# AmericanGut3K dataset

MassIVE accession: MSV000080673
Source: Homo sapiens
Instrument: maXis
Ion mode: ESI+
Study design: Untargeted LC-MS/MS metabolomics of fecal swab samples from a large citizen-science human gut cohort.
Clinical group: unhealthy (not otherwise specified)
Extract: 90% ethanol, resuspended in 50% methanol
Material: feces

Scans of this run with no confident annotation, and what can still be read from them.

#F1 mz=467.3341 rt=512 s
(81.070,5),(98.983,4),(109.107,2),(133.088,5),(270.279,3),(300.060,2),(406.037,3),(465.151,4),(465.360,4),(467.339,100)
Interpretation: Ion formula probably C27H47O6+. A better scan would help confirm this.

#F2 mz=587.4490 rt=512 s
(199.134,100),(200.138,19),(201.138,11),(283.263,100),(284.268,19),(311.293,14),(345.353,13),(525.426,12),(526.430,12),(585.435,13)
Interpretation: Ion formula probably C33H63O8+. A better scan would help confirm this.

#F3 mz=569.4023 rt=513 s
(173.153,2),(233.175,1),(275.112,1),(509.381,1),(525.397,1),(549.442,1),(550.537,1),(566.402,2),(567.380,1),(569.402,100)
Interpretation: Ion formula probably C30H58NaO8+. A better scan would help confirm this.

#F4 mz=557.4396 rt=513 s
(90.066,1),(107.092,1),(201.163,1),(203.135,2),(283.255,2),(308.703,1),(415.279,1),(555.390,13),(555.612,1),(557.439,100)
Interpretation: Ion formula probably C30H62NaO7+. This ion alone may not settle the call.

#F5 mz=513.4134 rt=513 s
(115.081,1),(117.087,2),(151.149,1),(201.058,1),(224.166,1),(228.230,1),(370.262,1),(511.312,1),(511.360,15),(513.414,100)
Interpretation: Ion formula probably C28H58NaO6+. This ion alone may not settle the call.

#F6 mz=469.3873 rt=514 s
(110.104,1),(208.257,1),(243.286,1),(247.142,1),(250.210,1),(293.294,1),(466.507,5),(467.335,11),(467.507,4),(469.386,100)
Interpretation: Ion formula probably C26H54NaO5+. This ion alone may not settle the call.

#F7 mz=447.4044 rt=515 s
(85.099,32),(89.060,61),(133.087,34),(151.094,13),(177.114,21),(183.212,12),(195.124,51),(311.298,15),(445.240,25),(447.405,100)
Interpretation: Ion formula C26H55O5+; adduct and structure open. A better scan would help confirm this.

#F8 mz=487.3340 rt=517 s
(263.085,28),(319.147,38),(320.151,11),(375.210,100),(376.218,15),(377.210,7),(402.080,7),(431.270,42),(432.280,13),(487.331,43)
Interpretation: C30H48O3P+; most likely C30H47O3P as [M+H]+. No structure assigned. Class: Benzene and substituted derivatives. Confidence 0.78.
Chance of each structure for C30H47O3P [M+H]+: CCP(=O)(Oc1ccc(C(C)(C)C)cc1C(C)(C)C)Oc1ccc(C(C)(C)C)cc1C(C)(C)C (in silico) (13%) | bis(2,4-ditert-butylphenyl) ethyl phosphite, CCOP(Oc1ccc(C(C)(C)C)cc1C(C)(C)C)Oc1ccc(C(C)(C)C)cc1C(C)(C)C (6%) | bis(2,4-ditert-butyl-6-methylphenyl) hydrogen phosphite, Cc1cc(C(C)(C)C)cc(C(C)(C)C)c1OP(O)Oc1c(C)cc(C(C)(C)C)cc1C(C)(C)C (4%) | other (77%)
Peak formulas, by exact mass: 319.147 C18H24O3P+ | 375.210 C22H32O3P+ | 431.270 C26H40O3P+ loss of C4H8 | 432.280 C26H41O3P+• | 487.331 C30H48O3P+ precursor

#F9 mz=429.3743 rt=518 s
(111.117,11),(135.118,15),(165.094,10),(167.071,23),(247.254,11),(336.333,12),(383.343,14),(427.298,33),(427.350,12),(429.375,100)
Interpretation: Ion formula probably C29H49O2+. A better scan would help confirm this.

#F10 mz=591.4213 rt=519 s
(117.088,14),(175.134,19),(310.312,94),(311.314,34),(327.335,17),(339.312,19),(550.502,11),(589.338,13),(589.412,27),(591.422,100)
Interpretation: No confident match or formula.

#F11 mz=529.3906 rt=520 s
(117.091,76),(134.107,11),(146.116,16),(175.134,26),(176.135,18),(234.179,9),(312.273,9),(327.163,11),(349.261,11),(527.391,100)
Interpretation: Ion formula probably C33H53O5+. A better scan would help confirm this. Some main peaks are unassigned, so the spectrum may be mixed.

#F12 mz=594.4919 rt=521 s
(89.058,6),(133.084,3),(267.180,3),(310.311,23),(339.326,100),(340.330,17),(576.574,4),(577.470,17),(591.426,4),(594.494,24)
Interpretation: Ion formula probably C32H68NO8+. This ion alone may not settle the call. Some main peaks are unassigned, so the spectrum may be mixed.

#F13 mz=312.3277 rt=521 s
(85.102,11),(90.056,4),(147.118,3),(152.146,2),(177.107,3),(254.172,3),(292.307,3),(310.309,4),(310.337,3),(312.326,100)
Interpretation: Ion formula probably C20H42NO+. A better scan would help confirm this.

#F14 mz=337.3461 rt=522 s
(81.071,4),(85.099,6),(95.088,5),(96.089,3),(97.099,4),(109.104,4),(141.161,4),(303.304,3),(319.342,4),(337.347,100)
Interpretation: Ion formula C23H45O+; adduct and structure open. A better scan would help confirm this.

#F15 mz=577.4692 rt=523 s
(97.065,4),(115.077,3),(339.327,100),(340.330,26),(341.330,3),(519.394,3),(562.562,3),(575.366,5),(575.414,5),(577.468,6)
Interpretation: Ion formula probably C32H65O8+. A better scan would help confirm this. Confidence 0.78.
Chance of each structure for C32H64O8 [M+H]+: CCCCCCCCCCCCCCCCCC(=O)OCCCCOCCOCCOCCOCCOCCO (9%) | CCCCCCCCC=CCCCCCCCCOCCOCCOCCOCCOCCOCCOCCO (5%) | other (86%)
Peak formulas, by exact mass: 339.327 C22H43O2+ | 577.468 C32H65O8+ precursor
